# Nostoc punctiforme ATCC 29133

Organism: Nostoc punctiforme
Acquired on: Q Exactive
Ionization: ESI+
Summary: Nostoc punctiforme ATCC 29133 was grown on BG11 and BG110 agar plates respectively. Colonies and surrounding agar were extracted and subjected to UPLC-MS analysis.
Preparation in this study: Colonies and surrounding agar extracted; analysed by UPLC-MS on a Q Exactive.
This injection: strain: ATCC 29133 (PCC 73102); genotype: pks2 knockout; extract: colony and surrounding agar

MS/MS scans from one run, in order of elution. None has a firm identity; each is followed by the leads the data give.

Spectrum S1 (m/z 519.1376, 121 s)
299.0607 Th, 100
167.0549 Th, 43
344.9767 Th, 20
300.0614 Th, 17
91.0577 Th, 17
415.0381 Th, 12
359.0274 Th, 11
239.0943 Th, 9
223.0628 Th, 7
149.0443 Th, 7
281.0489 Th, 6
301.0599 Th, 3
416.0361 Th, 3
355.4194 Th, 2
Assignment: Reads as siloxane background ion. Confidence 0.95.

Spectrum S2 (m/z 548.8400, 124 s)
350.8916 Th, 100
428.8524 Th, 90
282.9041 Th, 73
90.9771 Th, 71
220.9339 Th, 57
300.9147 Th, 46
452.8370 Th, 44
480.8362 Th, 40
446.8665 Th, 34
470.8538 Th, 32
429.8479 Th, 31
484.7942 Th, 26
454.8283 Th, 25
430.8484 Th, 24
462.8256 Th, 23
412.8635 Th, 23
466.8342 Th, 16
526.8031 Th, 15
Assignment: Reads as inorganic or metal-containing ion. Confidence 0.80.

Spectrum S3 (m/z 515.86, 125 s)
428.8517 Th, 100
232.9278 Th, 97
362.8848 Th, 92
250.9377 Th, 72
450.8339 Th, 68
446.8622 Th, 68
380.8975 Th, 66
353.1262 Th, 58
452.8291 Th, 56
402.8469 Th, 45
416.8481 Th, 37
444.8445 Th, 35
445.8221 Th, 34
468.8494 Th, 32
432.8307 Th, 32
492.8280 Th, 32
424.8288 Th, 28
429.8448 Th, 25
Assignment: Reads as inorganic or metal-containing ion. Confidence 0.80.

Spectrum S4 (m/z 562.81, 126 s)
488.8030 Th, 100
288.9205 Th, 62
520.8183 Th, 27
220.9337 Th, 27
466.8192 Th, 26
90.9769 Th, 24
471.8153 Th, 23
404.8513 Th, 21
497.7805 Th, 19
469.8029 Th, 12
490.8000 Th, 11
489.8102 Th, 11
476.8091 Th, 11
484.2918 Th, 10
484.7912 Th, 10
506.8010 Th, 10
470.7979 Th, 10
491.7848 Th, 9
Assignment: Reads as inorganic or metal-containing ion. Confidence 0.65.

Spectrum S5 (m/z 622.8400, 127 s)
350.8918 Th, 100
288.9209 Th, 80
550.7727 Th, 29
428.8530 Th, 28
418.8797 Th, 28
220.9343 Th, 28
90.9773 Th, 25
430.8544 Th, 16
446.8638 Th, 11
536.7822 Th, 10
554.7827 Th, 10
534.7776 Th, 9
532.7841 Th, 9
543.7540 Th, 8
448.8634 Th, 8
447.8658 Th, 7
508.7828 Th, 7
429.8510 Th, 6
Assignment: Reads as inorganic or metal-containing ion. Confidence 0.80.

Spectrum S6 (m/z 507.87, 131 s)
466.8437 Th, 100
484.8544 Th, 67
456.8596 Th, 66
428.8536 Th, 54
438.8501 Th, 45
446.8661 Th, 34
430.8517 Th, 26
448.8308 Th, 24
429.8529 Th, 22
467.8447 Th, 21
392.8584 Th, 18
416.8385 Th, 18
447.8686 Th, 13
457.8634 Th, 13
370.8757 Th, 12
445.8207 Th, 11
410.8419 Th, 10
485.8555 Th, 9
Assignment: Reads as inorganic or metal-containing ion. Confidence 0.80.

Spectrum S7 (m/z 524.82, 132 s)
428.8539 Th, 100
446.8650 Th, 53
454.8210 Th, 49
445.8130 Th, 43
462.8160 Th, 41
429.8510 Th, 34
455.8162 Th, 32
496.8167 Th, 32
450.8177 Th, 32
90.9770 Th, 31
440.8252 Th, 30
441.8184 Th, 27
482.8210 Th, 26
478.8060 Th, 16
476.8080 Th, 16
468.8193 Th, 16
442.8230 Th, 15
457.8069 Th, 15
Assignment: Reads as inorganic or metal-containing ion. Confidence 0.65.

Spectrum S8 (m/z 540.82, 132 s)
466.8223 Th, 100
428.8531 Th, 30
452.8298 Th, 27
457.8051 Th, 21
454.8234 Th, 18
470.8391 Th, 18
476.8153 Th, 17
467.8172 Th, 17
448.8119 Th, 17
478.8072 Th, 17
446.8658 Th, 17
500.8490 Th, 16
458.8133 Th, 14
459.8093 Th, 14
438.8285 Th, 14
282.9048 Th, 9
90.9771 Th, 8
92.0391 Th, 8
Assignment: Reads as inorganic or metal-containing ion. Confidence 0.80.

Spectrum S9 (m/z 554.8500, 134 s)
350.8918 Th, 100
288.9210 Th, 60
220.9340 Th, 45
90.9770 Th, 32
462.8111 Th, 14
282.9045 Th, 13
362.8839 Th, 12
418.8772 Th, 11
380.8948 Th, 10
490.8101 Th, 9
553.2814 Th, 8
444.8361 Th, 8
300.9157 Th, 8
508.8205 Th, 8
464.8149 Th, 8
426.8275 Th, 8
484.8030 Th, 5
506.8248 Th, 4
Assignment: Reads as inorganic or metal-containing ion. Confidence 0.80.

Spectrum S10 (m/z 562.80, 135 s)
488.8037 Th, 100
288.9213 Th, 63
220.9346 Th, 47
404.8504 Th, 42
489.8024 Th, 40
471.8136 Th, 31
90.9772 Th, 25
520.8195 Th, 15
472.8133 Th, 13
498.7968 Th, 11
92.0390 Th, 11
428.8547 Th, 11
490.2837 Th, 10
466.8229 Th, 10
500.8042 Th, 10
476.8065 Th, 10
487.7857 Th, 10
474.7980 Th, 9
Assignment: Reads as inorganic or metal-containing ion. Confidence 0.65.

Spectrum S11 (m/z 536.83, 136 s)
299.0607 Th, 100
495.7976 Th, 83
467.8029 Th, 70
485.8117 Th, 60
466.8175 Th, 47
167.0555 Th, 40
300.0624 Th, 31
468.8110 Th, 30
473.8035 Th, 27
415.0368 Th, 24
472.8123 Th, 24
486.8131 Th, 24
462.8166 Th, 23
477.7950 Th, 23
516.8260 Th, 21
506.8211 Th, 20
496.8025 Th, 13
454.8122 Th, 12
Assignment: Reads as inorganic or metal-containing ion. Confidence 0.65.

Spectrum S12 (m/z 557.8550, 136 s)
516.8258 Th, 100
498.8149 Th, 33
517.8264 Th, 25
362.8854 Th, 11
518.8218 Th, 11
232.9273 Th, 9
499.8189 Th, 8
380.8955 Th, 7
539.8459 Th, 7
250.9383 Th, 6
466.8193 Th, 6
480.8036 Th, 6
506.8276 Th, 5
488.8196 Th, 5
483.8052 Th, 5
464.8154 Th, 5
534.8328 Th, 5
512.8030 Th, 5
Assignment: Reads as inorganic or metal-containing ion. Confidence 0.80.

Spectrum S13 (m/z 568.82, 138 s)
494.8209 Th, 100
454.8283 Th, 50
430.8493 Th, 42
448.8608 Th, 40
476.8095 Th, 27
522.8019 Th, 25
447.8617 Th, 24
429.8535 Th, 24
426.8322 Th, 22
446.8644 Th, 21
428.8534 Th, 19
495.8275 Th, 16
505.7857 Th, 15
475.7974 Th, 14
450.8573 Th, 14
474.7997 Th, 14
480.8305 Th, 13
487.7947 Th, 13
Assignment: Reads as inorganic or metal-containing ion. Confidence 0.80.

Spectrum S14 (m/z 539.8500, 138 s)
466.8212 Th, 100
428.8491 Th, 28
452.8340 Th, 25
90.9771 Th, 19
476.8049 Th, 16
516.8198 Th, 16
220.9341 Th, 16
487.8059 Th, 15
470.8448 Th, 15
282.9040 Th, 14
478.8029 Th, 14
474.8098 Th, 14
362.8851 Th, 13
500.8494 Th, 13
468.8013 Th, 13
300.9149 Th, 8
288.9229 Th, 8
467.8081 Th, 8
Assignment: Reads as inorganic or metal-containing ion. Confidence 0.65.

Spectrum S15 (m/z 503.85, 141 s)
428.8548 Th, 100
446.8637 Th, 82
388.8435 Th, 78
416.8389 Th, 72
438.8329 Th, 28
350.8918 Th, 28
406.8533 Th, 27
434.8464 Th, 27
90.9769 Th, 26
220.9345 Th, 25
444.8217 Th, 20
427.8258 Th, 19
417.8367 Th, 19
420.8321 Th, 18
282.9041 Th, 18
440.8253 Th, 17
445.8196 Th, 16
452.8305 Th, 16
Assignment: Reads as inorganic or metal-containing ion. Confidence 0.80.

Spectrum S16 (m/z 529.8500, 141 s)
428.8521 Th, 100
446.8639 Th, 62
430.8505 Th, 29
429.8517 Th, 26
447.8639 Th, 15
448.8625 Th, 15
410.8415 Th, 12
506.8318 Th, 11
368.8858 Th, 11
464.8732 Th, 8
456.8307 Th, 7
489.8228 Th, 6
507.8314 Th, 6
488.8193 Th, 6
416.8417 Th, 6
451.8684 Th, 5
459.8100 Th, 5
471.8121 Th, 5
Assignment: Reads as inorganic or metal-containing ion. Confidence 0.80.

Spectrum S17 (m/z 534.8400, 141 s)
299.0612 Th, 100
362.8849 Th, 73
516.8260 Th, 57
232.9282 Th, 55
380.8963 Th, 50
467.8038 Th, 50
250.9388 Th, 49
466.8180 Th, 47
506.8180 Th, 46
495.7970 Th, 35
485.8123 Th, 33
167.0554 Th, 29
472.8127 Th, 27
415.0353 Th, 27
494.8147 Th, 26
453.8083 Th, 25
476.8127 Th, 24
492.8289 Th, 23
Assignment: Reads as inorganic or metal-containing ion. Confidence 0.80.

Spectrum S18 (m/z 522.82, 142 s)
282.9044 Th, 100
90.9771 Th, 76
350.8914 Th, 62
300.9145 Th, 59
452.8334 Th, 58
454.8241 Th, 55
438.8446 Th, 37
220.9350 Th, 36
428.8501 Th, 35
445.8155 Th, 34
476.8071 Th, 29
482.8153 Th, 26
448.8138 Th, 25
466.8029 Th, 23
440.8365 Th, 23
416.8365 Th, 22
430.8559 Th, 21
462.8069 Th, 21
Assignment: Reads as inorganic or metal-containing ion. Confidence 0.65.

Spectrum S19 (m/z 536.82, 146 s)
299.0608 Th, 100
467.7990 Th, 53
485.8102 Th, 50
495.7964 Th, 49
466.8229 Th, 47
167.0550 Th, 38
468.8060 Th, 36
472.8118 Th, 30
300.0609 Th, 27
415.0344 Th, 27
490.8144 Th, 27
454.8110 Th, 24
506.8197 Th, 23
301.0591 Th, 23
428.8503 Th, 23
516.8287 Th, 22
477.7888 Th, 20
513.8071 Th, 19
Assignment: Reads as inorganic or metal-containing ion. Confidence 0.65.

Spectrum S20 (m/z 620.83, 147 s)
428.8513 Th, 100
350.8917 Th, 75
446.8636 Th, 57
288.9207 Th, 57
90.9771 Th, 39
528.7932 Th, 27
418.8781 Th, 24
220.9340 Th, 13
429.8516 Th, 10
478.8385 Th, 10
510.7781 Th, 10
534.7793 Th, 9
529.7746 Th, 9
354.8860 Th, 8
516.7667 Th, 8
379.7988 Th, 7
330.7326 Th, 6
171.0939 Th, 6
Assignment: Reads as inorganic or metal-containing ion. Confidence 0.80.

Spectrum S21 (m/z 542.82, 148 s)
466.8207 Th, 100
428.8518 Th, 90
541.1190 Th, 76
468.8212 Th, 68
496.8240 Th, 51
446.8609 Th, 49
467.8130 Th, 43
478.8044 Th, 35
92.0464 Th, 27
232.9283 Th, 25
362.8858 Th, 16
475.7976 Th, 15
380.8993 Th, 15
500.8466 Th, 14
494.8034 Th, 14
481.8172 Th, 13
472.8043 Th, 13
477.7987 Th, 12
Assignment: Reads as inorganic or metal-containing ion. Confidence 0.80.

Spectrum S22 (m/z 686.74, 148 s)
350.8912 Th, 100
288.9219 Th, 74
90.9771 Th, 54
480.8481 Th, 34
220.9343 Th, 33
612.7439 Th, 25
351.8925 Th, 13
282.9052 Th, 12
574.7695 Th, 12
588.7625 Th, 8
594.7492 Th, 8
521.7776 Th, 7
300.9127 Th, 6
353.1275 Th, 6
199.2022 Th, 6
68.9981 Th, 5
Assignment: Reads as inorganic or metal-containing ion. Confidence 0.65.

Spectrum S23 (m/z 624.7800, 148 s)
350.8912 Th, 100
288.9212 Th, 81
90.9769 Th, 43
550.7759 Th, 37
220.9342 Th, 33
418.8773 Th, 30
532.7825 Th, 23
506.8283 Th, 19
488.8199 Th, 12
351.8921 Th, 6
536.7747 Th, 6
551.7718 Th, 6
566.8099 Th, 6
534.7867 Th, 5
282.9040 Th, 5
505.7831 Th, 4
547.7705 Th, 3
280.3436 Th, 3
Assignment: Reads as inorganic or metal-containing ion. Confidence 0.65.

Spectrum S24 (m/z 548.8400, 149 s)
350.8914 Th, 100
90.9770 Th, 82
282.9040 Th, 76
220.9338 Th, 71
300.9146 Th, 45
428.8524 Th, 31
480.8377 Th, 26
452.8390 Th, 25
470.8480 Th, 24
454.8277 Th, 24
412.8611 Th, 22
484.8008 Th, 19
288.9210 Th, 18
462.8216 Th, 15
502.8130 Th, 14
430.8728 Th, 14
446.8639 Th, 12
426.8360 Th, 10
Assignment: Reads as inorganic or metal-containing ion. Confidence 0.80.

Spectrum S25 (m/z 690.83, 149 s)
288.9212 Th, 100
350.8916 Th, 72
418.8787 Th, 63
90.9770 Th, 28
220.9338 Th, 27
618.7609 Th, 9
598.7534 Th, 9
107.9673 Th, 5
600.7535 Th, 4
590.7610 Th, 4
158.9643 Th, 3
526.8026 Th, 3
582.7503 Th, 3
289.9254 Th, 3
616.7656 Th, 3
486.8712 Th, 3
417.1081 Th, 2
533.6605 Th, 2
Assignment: Reads as inorganic or metal-containing ion. Confidence 0.80.
